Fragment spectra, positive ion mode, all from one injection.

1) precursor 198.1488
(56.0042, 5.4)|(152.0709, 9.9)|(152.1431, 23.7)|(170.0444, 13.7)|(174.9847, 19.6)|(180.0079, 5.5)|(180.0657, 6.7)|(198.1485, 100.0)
Ion C11H20NO2+, likely [M+H]+ of C11H19NO2; structure open. Observed at 109 s.

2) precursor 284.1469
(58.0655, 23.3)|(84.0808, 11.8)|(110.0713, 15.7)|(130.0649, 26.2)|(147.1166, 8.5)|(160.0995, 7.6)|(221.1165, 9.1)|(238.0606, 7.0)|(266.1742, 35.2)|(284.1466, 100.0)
Composition C12H23NNaO5+; not identified further. This ion alone may not settle the call. Observed at 183 s.

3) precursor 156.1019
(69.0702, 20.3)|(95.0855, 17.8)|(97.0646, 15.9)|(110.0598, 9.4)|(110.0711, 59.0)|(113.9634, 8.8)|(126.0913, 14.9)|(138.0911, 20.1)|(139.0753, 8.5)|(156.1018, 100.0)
Ion C8H14NO2+, likely [M+H]+ of C8H13NO2; structure open. Observed at 133 s.

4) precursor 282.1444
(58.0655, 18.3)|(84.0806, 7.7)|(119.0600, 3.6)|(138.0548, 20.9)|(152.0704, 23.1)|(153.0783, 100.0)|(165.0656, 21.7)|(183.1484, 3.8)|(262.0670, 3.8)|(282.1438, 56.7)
Candidate ion formulas, none certain: C13H20N3O4+ (score 0.62, explains 76%). The first would be C13H19N3O4 as [M+H]+. Fragments with one fitting formula: 152.0704 C8H10NO2+, 138.0548 C7H8NO2+, 84.0806 C5H10N+, 58.0655 C3H8N+. Observed at 174 s.

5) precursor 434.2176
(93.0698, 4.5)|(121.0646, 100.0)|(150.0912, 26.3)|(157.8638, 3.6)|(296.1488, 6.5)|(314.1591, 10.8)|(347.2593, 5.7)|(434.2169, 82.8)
Candidate ion formulas, none certain: C23H32NO7+ (score 0.73, explains 84%). Fragments with one fitting formula: 150.0912 C9H12NO+, 121.0646 C8H9O+. Observed at 126 s.

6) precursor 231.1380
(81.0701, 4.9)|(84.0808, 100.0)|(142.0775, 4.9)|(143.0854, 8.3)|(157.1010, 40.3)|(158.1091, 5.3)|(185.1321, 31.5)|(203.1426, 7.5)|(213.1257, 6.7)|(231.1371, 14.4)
Mass differences fit CH2O2 to 185.1321. Fragments with one fitting formula: 157.1010 C12H13+, 143.0854 C11H11+, 84.0808 C5H10N+. Commonly read as 84.0808 (lysine or pipecolate immonium), though other structures fit. Observed at 150 s.

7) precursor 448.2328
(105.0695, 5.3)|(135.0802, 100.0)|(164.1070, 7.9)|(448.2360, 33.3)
Candidate ion formulas, none certain: C24H34NO7+ (score 0.85, explains 73%). Fragments with one fitting formula: 164.1070 C10H14NO+, 135.0802 C9H11O+, 105.0695 C8H9+. Observed at 183 s.

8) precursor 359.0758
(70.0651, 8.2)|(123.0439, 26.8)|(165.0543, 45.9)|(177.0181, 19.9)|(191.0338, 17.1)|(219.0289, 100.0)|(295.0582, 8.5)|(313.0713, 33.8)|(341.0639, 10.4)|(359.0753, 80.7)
Ion C18H15O8+, likely [M+H]+ of C18H14O8; structure open. Observed at 144 s.
Structure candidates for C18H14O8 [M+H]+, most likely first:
O=c1oc2cc(O)c3c(c2cc1O)OC(c1ccc(O)c(O)c1)C(O)C3, p=0.22
something else, p=0.78

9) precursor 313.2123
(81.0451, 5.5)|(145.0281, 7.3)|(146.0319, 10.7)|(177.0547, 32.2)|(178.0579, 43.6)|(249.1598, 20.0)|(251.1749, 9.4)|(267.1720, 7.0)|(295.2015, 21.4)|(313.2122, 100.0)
Mass differences fit H2O to 295.2015. Fragments with one fitting formula: 81.0451 C4H5N2+. Observed at 188 s.

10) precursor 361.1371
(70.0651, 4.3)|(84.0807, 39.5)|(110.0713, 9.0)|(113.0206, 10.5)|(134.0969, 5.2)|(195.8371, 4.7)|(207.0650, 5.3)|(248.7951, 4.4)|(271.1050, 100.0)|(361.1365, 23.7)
Fragments with one fitting formula: 134.0969 C9H12N+, 110.0713 C5H8N3+, 84.0807 C5H10N+. Commonly read as 84.0807 (lysine or pipecolate immonium), though other structures fit. Observed at 166 s.

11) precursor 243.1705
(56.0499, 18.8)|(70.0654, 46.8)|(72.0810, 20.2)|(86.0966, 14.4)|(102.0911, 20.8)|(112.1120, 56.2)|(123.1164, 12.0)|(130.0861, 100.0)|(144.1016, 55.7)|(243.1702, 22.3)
Ion C12H23N2O3+, likely [M+H]+ of C12H22N2O3; structure open. Observed at 143 s.

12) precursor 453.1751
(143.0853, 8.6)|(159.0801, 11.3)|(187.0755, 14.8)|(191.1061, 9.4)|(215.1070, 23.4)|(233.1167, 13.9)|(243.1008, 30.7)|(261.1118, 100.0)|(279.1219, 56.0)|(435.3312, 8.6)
Ion C22H29O10+, likely [M+H]+ of C22H28O10; structure open. Observed at 175 s.

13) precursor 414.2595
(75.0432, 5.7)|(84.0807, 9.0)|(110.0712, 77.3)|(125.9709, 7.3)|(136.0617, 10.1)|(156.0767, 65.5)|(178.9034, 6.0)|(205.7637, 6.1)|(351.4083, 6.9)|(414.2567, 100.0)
Candidate ion formulas, none certain: C20H36N3O6+ (score 0.38, explains 62%). Fragments with one fitting formula: 156.0767 C6H10N3O2+, 136.0617 C5H6N5+, 110.0712 C5H8N3+, 84.0807 C5H10N+. Commonly read as 110.0712 (histidine immonium), though other structures fit. Observed at 176 s.

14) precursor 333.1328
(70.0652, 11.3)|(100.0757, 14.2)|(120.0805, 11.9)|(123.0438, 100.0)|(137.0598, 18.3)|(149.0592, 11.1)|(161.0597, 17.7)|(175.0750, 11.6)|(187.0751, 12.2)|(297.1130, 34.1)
Candidate ion formulas, none certain: C10H27N2O6P2+ (score 0.08, explains 92%). Mass differences fit C6H10O4 to 187.0751. Fragments with one fitting formula: 137.0598 C8H9O2+, 123.0438 C7H7O2+, 120.0805 C8H10N+, 100.0757 C5H10NO+, 70.0652 C4H8N+. Observed at 147 s.

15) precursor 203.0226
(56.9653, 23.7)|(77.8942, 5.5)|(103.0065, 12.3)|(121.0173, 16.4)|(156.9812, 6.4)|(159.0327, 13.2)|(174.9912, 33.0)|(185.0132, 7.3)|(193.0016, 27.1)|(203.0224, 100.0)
Mass differences fit H2O to 185.0132, C2H4 to 174.9912, CO2 to 159.0327, C6H10O4 to 56.9653. Observed at 86 s.

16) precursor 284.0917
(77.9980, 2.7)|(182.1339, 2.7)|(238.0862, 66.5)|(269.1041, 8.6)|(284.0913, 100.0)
Ion C16H14NO4+, likely [M+H]+ of C16H13NO4; structure open. Observed at 120 s.

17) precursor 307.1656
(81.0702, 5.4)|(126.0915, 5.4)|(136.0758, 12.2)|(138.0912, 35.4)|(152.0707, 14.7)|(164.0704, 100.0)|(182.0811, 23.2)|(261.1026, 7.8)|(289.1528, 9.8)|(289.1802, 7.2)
Ion formula probably C16H23N2O4+. Observed at 188 s.

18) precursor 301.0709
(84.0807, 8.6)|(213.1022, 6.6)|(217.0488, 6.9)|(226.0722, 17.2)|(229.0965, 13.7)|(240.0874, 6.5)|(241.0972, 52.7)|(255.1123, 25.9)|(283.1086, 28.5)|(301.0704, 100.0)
Fragments with one fitting formula: 84.0807 C5H10N+. Commonly read as 84.0807 (lysine or pipecolate immonium), though other structures fit. Observed at 189 s.

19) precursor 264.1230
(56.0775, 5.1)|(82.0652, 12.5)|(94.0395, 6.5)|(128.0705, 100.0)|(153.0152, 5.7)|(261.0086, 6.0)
Ion C14H18NO4+, likely [M+H]+ of C14H17NO4; structure open. Observed at 114 s.

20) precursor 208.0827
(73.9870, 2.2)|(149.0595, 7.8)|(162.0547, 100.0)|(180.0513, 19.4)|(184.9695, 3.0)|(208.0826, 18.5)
Ion formula probably C8H10N5O2+. A better scan would help confirm this. Observed at 88 s.

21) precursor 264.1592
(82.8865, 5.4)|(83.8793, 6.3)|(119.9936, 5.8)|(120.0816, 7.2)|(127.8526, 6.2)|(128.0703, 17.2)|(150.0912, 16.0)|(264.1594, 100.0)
Ion C15H22NO3+, likely [M+H]+ of C15H21NO3; structure open. Observed at 128 s.

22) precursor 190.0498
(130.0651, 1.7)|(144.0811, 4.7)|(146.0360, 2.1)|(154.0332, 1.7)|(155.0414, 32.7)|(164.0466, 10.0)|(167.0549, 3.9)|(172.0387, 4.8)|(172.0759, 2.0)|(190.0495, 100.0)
Ion formula probably C10H8NO3+. The call may need more than this one scan. Observed at 173 s.

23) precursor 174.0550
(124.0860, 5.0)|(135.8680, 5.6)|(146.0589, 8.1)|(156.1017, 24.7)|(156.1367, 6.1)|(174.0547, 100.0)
Ion formula probably C10H8NO2+. Observed at 121 s.

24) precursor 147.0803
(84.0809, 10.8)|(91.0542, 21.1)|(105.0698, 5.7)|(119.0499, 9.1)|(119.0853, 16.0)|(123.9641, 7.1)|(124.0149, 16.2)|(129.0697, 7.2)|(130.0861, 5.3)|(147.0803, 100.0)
Mass differences fit H2O to 129.0697, CO to 119.0853, C2H4 to 119.0499, C2H2O to 105.0698. Fragments with one fitting formula: 129.0697 C10H9+, 119.0853 C9H11+, 105.0698 C8H9+, 91.0542 C7H7+, 84.0809 C5H10N+. Commonly read as 91.0542 (benzyl or tropylium), 84.0809 (lysine or pipecolate immonium), though other structures fit. Observed at 140 s.

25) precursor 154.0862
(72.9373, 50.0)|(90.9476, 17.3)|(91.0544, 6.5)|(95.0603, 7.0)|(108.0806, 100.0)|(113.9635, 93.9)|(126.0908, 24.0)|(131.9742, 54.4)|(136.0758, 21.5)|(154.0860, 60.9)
Composition C8H12NO2+; not identified further. A better scan would help confirm this. Much of the strong signal is not assigned to this ion. Observed at 115 s.

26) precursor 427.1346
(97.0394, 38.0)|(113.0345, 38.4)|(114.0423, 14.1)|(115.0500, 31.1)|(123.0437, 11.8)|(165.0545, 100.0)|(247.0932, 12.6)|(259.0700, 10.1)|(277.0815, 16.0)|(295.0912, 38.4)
Fragments with one fitting formula: 123.0437 C7H7O2+, 115.0500 C4H7N2O2+, 113.0345 C4H5N2O2+, 97.0394 C4H5N2O+. Observed at 145 s.

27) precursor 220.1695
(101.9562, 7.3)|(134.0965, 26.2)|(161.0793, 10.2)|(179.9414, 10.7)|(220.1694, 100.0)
Ion C14H22NO+, likely [M+H]+ of C14H21NO; structure open. Observed at 110 s.

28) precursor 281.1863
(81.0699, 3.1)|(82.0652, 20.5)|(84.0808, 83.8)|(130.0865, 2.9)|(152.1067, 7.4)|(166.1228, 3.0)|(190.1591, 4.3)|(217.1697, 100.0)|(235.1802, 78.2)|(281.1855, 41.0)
Ion formula probably C15H25N2O3+. Observed at 183 s.

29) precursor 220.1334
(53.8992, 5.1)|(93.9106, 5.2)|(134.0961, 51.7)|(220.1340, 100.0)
Ion C13H18NO2+, likely [M+H]+ of C13H17NO2; structure open. Observed at 123 s.

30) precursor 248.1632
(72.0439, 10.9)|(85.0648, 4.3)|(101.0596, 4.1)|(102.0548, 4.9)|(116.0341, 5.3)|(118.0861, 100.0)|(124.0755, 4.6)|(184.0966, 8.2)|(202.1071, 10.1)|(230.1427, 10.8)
Fragments with one fitting formula: 118.0861 C5H12NO2+, 72.0439 C3H6NO+. Observed at 154 s.

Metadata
Source given for the study: environmental samples
Mass spectrometer: Q Exactive
Method: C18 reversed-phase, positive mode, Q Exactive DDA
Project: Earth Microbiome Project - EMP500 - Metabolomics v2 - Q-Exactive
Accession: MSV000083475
